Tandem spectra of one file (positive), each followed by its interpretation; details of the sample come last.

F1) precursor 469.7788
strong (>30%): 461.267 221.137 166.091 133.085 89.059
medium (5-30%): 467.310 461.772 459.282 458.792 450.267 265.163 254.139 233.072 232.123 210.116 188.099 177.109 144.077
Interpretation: By mass alone: 89.059 C4H9O2+. Possible markers: 89.059 (polyethylene glycol unit). RT = 3.3 min

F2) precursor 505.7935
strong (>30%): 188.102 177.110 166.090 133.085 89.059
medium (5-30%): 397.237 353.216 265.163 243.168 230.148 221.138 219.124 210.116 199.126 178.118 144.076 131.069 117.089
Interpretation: By mass alone: 144.076 C5H10N3O2+, 89.059 C4H9O2+. Possible markers: 89.059 (polyethylene glycol unit). RT = 3.4 min

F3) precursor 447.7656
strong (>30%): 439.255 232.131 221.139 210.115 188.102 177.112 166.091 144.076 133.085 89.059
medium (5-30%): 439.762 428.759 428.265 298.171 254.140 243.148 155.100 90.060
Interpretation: By mass alone: 144.076 C5H10N3O2+, 89.059 C4H9O2+. Possible markers: 89.059 (polyethylene glycol unit). RT = 3.3 min

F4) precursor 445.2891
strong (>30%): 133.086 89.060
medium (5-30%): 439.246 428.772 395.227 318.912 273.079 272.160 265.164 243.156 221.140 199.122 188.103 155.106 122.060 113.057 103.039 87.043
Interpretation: By mass alone: 133.086 C6H13O3+, 122.060 C7H8NO+, 103.039 C4H7O3+, 89.060 C4H9O2+, 87.043 C4H7O2+. Possible markers: 133.086 (polyethylene glycol unit), 89.060 (polyethylene glycol unit). RT = 3.3 min

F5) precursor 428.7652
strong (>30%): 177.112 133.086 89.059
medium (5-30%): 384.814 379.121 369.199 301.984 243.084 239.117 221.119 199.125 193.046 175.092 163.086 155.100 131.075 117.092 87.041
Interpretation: By mass alone: 89.059 C4H9O2+. Possible markers: 89.059 (polyethylene glycol unit). RT = 3.3 min

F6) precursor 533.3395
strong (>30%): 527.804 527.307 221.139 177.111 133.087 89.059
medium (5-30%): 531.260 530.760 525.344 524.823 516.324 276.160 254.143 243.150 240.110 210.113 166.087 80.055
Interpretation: By mass alone: 133.087 C6H13O3+, 89.059 C4H9O2+. Possible markers: 133.087 (polyethylene glycol unit), 89.059 (polyethylene glycol unit). RT = 3.5 min

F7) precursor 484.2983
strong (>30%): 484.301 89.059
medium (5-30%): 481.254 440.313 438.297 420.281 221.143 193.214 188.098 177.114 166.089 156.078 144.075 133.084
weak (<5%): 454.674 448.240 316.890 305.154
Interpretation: Mass differences fit CH2O2 + H2O to 420.281. By mass alone: 89.059 C4H9O2+. Possible markers: 89.059 (polyethylene glycol unit). RT = 3.4 min

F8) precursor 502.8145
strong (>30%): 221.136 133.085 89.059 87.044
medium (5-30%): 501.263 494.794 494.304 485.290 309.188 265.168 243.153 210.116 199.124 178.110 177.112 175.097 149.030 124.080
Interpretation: By mass alone: 89.059 C4H9O2+, 87.044 C4H7O2+. Possible markers: 89.059 (polyethylene glycol unit). RT = 3.4 min

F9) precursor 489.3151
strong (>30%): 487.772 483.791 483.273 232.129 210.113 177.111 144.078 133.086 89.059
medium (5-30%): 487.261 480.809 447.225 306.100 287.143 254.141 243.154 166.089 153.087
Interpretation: By mass alone: 133.086 C6H13O3+, 89.059 C4H9O2+. Possible markers: 133.086 (polyethylene glycol unit), 89.059 (polyethylene glycol unit). RT = 3.4 min

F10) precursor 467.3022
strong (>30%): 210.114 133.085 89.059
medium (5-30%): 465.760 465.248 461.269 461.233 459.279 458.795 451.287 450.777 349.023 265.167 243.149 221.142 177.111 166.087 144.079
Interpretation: Ion formula probably C26H43O7+. This scan alone may not settle the call. Much of the strong signal is not assigned to this ion. RT = 3.3 min

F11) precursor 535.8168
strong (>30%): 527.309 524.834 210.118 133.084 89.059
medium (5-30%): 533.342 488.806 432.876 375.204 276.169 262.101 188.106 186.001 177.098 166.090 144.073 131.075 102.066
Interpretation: By mass alone: 102.066 C3H8N3O+, 89.059 C4H9O2+. Possible markers: 89.059 (polyethylene glycol unit). RT = 3.4 min

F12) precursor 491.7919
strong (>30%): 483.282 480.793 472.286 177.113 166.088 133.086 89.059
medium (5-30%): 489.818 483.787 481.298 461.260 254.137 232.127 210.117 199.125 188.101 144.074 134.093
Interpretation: By mass alone: 133.086 C6H13O3+, 89.059 C4H9O2+. Possible markers: 133.086 (polyethylene glycol unit), 89.059 (polyethylene glycol unit). RT = 3.4 min

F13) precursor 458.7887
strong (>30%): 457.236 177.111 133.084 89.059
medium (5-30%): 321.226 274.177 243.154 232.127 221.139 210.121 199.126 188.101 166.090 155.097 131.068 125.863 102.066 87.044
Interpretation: By mass alone: 89.059 C4H9O2+, 87.044 C4H7O2+. Possible markers: 89.059 (polyethylene glycol unit). RT = 3.3 min

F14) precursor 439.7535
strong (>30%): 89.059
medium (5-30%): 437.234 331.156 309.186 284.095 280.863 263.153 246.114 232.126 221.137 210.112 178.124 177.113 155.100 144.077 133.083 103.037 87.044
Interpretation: By mass alone: 89.059 C4H9O2+, 87.044 C4H7O2+. Possible markers: 89.059 (polyethylene glycol unit). RT = 3.3 min

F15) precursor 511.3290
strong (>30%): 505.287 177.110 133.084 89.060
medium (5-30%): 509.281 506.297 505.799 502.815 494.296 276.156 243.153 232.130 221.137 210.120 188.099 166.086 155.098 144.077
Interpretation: Ion formula probably C28H47O8+. This scan alone may not settle the call. Much of the strong signal is not assigned to this ion. RT = 3.4 min

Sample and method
Source: Homo sapiens
Mass spectrometer: maXis impact HD
Preparation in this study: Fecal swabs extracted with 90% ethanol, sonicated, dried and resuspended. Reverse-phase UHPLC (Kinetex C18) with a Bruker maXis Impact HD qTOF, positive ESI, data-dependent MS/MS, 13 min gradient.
Extract: 90% ethanol-water
Method: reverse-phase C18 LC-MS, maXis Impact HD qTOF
Material: stool (fecal swab)
Data set: American Gut Phase 1 - Metabolomics
Repository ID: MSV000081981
